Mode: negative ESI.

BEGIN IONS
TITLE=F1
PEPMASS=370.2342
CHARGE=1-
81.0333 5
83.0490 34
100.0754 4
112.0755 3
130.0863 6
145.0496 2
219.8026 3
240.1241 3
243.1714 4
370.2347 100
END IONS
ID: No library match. Tentative formulas, best first: C18H32N3O5- (score 0.94, explains 56%). The first would be C18H33N3O5 as [M-H]-. If C18H32N3O5-: fragment formulas: 243.1714 C12H23N2O3-, 240.1241 C12H18NO4-. Retention time: 241 s. Collision energy 35.

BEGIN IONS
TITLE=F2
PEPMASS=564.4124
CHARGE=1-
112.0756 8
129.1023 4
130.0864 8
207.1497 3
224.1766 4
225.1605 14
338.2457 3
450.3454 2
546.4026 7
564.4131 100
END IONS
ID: Tentative composition C30H54N5O5-. (p = 0.66). Retention time: 123 s. Collision energy 35.
Fragment ions: 207.1497 C10H17N5-•; 224.1766 C12H22N3O-; 338.2457 C18H32N3O3-; 450.3454 C24H44N5O3-; 546.4026 C30H52N5O4-; 564.4131 precursor

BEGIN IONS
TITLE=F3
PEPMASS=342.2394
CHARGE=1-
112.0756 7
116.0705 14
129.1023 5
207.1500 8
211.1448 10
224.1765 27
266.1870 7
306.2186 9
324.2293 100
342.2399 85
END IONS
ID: Tentative composition C17H32N3O4-. (p = 0.83). Retention time: 141 s. Collision energy 35.
Chance of each structure for C17H33N3O4 [M-H]-: 0.09 Ile-Ile-Val, CCC(C)C(N)C(=O)NC(C(=O)NC(C(=O)O)C(C)C)C(C)CC; 0.04 CCCCCC(=O)C(N)CCCC(N)C(=O)NC(C(=O)O)C(C)C (in silico); 0.87 other
Fragment ions: 207.1500 C12H19N2O-; 224.1765 C12H22N3O-; 306.2186 C17H28N3O2-; 324.2293 C17H30N3O3-; 342.2399 precursor

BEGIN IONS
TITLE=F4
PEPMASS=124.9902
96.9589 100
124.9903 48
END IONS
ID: Likely inorganic or metal-containing ion. (p = 0.65). Retention time: 183 s. Collision energy 35.

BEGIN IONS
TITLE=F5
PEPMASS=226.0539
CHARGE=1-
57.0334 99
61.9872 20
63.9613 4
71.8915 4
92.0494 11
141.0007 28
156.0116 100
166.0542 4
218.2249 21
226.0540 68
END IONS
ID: The ion is C10H12NO3S-. Retention time: 279 s. Collision energy 35.

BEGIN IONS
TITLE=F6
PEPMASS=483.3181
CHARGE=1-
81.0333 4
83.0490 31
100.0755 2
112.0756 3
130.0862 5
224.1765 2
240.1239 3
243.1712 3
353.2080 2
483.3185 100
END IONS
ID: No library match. Tentative formulas, best first: C24H43N4O6- (score 0.57, explains 84%). If C24H43N4O6-: main product ions: 353.2080 C18H29N2O5-, 243.1712 C12H23N2O3-, 240.1239 C12H18NO4-, 224.1765 C12H22N3O-. Retention time: 143 s. Collision energy 35.

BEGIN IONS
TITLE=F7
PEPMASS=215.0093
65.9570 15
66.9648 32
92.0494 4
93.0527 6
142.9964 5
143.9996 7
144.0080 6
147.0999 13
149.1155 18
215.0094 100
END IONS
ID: Tentative composition C10H3N2O4-. The call may need more than this one scan. The spectrum may be mixed. Retention time: 319 s. Collision energy 35.

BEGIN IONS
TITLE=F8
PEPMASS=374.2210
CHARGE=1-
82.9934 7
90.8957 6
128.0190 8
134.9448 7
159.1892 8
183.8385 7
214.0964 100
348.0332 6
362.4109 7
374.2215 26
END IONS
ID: Likely formula C18H33N3O3 ([M+Cl]-, ion C18H33ClN3O3-). Another ion of the same compound would help confirm this. (p = 0.81). Retention time: 134 s. Collision energy 35.
Fragment ions: 214.0964 C6H17ClN3O3-; 374.2215 precursor

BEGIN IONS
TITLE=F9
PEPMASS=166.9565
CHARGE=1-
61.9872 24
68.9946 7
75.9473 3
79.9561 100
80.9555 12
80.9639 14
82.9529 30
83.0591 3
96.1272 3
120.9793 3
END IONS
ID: Likely inorganic or metal-containing ion. (p = 0.80). Retention time: 273 s. Collision energy 35.

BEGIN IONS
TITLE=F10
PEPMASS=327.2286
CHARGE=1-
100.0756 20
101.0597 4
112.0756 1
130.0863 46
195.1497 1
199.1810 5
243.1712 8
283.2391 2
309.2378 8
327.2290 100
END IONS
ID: Likely formula C17H32N2O4 ([M-H]-, ion C17H31N2O4-). Retention time: 117 s. Collision energy 35.

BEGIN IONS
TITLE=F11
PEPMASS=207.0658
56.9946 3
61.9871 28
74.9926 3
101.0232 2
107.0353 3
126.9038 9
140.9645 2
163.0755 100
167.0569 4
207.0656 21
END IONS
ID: Tentative composition C11H11O4-. Retention time: 321 s. Collision energy 35.

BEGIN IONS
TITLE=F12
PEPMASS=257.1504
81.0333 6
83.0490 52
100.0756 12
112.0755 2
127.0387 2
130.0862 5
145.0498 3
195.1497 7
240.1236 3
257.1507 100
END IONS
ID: Likely formula C12H22N2O4 ([M-H]-, ion C12H21N2O4-). Retention time: 321 s. Collision energy 35.

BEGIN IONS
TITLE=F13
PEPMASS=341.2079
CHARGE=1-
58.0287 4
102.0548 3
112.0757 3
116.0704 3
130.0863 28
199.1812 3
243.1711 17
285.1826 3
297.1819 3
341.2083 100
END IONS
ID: Likely formula C17H30N2O5 ([M-H]-, ion C17H29N2O5-). Retention time: 146 s. Collision energy 35.

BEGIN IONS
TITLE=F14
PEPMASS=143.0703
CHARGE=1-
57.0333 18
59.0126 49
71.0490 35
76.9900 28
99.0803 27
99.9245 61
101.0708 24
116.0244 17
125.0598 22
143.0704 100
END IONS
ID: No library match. No confident formula. Losses from the precursor: H2O to 125.0598, CO2 to 99.0803. The spectrum may be mixed. Retention time: 145 s. Collision energy 35.

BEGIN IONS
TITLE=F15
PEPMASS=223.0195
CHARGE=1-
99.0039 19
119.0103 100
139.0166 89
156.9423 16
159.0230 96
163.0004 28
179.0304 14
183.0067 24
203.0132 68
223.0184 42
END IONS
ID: Tentative composition C6H5F6O2-. Retention time: 89 s. Collision energy 35.

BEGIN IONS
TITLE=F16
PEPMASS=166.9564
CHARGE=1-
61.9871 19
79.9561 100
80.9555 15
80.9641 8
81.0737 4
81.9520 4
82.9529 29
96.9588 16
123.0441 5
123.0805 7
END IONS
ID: Likely inorganic or metal-containing ion. (p = 0.80). Retention time: 193 s. Collision energy 35.

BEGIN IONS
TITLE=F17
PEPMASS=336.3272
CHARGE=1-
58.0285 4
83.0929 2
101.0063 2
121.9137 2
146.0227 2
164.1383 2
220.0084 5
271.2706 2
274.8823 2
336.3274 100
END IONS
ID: Tentative composition C22H42NO-. A better scan would help confirm this. Retention time: 307 s. Collision energy 35.

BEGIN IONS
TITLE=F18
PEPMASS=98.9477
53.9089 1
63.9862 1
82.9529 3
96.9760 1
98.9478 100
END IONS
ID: Likely inorganic or metal-containing ion. (p = 0.65). Retention time: 290 s. Collision energy 35.

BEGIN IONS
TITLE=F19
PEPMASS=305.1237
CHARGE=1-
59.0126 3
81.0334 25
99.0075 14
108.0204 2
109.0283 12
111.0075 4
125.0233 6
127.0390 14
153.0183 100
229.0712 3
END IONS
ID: Likely formula C13H22O8 ([M-H]-, ion C13H21O8-). Retention time: 134 s. Collision energy 35.

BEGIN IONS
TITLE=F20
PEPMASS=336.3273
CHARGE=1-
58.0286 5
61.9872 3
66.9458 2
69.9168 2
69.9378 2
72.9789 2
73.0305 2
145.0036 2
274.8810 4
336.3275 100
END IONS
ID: Tentative composition C22H42NO-. A better scan would help confirm this. Retention time: 327 s. Collision energy 35.

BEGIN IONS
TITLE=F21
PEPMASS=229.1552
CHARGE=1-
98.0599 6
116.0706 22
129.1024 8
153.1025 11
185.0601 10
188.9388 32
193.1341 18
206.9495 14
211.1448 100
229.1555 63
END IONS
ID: Tentative composition C11H21N2O3-. Retention time: 145 s. Collision energy 35.

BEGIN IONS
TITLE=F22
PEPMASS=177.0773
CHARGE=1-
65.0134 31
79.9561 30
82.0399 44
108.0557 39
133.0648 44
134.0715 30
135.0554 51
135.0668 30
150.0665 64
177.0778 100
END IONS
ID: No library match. No confident formula. Losses from the precursor: HCN to 150.0665, C2H2O to 135.0668, HNCO to 134.0715. By mass alone: 135.0668 C5H11O4-. Retention time: 113 s. Collision energy 35.

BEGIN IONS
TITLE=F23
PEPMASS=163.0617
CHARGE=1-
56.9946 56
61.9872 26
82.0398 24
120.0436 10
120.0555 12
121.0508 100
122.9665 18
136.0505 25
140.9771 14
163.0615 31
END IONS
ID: Tentative composition C7H7N4O-. Another ion of the same compound would help confirm this. Retention time: 5 s. Collision energy 35.

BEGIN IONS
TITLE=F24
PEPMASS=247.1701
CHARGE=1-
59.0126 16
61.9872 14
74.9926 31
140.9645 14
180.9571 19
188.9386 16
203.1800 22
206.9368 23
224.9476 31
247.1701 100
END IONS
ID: The ion is C16H23O2-. Retention time: 87 s. Collision energy 35.

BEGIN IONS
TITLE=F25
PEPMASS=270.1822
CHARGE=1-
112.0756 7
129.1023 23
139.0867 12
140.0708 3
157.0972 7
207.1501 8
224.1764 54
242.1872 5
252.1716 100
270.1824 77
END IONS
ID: Tentative composition C13H24N3O3-. (p = 0.81). Retention time: 143 s. Collision energy 35.
Fragment ions: 207.1501 C12H19N2O-; 242.1872 C12H24N3O2-; 252.1716 C13H22N3O2-; 270.1824 precursor

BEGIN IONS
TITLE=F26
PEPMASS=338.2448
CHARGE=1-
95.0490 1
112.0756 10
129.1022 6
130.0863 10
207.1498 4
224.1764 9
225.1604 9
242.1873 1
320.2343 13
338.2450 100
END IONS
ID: Likely formula C18H33N3O3 ([M-H]-, ion C18H32N3O3-). Retention time: 130 s. Collision energy 35.

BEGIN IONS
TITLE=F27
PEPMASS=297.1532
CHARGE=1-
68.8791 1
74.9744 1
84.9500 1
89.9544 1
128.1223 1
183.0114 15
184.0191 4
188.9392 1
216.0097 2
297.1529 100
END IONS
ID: Likely metal adduct ion. (p = 0.59). Retention time: 78 s. Collision energy 35.

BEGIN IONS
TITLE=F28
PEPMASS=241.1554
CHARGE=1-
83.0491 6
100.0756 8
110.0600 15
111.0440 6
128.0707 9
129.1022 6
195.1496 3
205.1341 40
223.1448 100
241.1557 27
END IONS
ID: Tentative composition C12H21N2O3-. (p = 0.67). Retention time: 161 s. Collision energy 35.
Fragment ions: 223.1448 C12H19N2O2-; 241.1557 precursor

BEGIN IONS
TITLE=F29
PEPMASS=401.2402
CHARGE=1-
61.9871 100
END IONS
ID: Tentative composition C18H33N4O6-. Retention time: 131 s. Collision energy 35.

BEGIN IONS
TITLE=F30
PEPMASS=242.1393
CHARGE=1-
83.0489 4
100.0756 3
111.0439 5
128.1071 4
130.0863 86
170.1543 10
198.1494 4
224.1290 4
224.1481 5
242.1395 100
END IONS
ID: Tentative composition C12H20NO4-. Retention time: 144 s. Collision energy 35.

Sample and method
Mass spectrometer: Q Exactive
Method: HILIC negative mode DDA
Material: marine particulate matter on filter
Treatment: unamended control (no labelled homarine)
Latitude and longitude as deposited: 48.15 N, 123.01 W
Setting: Puget Sound seawater, 8 m depth, summer
Time: 0 hours
Data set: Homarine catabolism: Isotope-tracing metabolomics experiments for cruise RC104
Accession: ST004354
